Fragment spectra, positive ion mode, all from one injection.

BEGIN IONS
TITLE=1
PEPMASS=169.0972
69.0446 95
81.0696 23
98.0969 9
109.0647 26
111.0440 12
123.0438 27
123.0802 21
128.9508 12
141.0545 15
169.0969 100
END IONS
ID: Best ion formula, uncertain: C8H13N2O2+. Estimated probability 0.56. Elutes at 1.4 min.
Peak formulas, by exact mass: 69.0446 C3H5N2+ | 81.0696 C6H9+ | 98.0969 C6H12N+ | 109.0647 C7H9O+ | 111.0440 C6H7O2+ | 123.0438 C7H7O2+ | 169.0969 C8H13N2O2+ precursor

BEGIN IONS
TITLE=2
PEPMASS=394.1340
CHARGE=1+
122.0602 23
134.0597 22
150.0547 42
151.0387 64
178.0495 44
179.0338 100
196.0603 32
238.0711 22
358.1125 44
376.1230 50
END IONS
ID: [M+H]+ of C15H23NO11; a weak lead is CC(=O)NC1C(O)CC(O)(C(=O)O)OC1C(OC(C)=O)C(O)COC(C)=O or something close to it. Estimated probability 0.51. Elutes at 1.5 min.
Structure candidates for C15H23NO11 [M+H]+, most likely first: 34% CC(=O)NC1C(O)CC(O)(C(=O)O)OC1C(OC(C)=O)C(O)COC(C)=O | 14% CC(=O)NC1C(O)CC(O)(C(=O)O)OC1C(O)C(COC(C)=O)OC(C)=O | 6% CC(=O)NC(C(O)CC(=O)C(=O)O)C(O)C(OC(C)=O)C(O)COC(C)=O | 4% CC(=O)NC(C(O)CC(=O)C(=O)O)C(O)C(O)C(COC(C)=O)OC(C)=O | 42% none of these
Peak formulas, by exact mass: 122.0602 C7H8NO+ | 134.0597 C8H8NO+ | 150.0547 C8H8NO2+ | 151.0387 C8H7O3+ | 178.0495 C9H8NO3+ | 179.0338 C9H7O4+ | 196.0603 C9H10NO4+ | 358.1125 C15H20NO9+ | 376.1230 C15H22NO10+

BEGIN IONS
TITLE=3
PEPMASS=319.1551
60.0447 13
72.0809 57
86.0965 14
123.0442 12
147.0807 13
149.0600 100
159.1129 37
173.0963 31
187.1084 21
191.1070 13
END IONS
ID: Losses from the precursor: C6H10O4 to 173.0963. Small ions: 159.1129 C7H15N2O2+, 123.0442 C7H7O2+, 86.0965 C5H12N+, 72.0809 C4H10N+, 60.0447 C2H6NO+. Elutes at 3.8 min.

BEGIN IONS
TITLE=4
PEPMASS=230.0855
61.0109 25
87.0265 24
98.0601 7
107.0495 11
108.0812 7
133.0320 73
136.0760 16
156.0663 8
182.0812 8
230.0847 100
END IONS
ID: Losses from the precursor: CH4S to 182.0812. Tentative formulas, best first: C10H16NO3S+, score 0.84. The first would be C10H15NO3S as [M+H]+. If C10H16NO3S+: main product ions: 182.0812 C9H12NO3+, 156.0663 C7H10NO3+, 136.0760 C8H10NO+, 133.0320 C5H9O2S+, 108.0812 C7H10N+, 107.0495 C7H7O+, 98.0601 C5H8NO+, 87.0265 C4H7S+, 61.0109 C2H5S+. Elutes at 4.0 min.

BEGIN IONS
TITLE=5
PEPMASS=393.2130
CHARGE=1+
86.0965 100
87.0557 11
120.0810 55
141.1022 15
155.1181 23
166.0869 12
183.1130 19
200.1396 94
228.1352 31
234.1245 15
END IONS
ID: [M+H]+ of C19H28N4O5; a weak lead is Asn-Ile-Phe, CCC(C)C(NC(=O)C(N)CC(N)=O)C(=O)NC(Cc1ccccc1)C(=O)O or something close to it. Class: Polypeptides. Estimated probability 0.52. Elutes at 4.3 min.
Structure candidates for C19H28N4O5 [M+H]+, most likely first: 10% Asn-Ile-Phe, CCC(C)C(NC(=O)C(N)CC(N)=O)C(=O)NC(Cc1ccccc1)C(=O)O | 8% Asn-Leu-Phe, CC(C)CC(NC(=O)C(N)CC(N)=O)C(=O)NC(Cc1ccccc1)C(=O)O | 82% none of these
Peak formulas, by exact mass: 86.0965 C5H12N+ | 87.0557 C3H7N2O+ | 120.0810 C8H10N+ | 141.1022 C7H13N2O+ | 155.1181 C8H15N2O+ | 166.0869 C9H12NO2+ | 183.1130 C9H15N2O2+ | 200.1396 C9H18N3O2+ | 228.1352 C10H18N3O3+ | 234.1245 C12H16N3O2+

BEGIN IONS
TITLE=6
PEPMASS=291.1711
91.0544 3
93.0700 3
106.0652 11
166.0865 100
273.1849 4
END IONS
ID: Tentative formulas, best first: C16H23N2O3+, score 0.75. The first would be C16H22N2O3 as [M+H]+. If C16H23N2O3+: fragments: 166.0865 C9H12NO2+, 106.0652 C7H8N+. Elutes at 5.1 min.

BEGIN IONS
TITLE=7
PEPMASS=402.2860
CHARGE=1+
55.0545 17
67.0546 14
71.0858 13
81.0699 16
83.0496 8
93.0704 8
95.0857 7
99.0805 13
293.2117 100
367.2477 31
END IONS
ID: A weak lead: MG 18:3;O2, C21H36O6, [M+NH4]+. Estimated probability 0.67. Elutes at 6.9 min.
Peak formulas, by exact mass: 55.0545 C4H7+ | 67.0546 C5H7+ | 71.0858 C5H11+ | 81.0699 C6H9+ | 83.0496 C5H7O+ | 93.0704 C7H9+ | 95.0857 C7H11+ | 99.0805 C6H11O+ | 293.2117 C18H29O3+ | 367.2477 C21H35O5+

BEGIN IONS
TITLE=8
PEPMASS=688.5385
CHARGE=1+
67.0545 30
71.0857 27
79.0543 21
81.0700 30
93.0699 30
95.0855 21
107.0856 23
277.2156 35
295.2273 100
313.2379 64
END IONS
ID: Tentative formulas, best first: C38H74NO9+, score 0.59. The first would be C38H73NO9 as [M+H]+. If C38H74NO9+: fragments: 313.2379 C18H33O4+, 295.2273 C18H31O3+, 277.2156 C18H29O2+, 107.0856 C8H11+, 95.0855 C7H11+, 93.0699 C7H9+, 81.0700 C6H9+, 79.0543 C6H7+, 71.0857 C5H11+, 67.0545 C5H7+. Elutes at 7.3 min.

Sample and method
Sample origin: Mus musculus
MS platform: Q Exactive
Study: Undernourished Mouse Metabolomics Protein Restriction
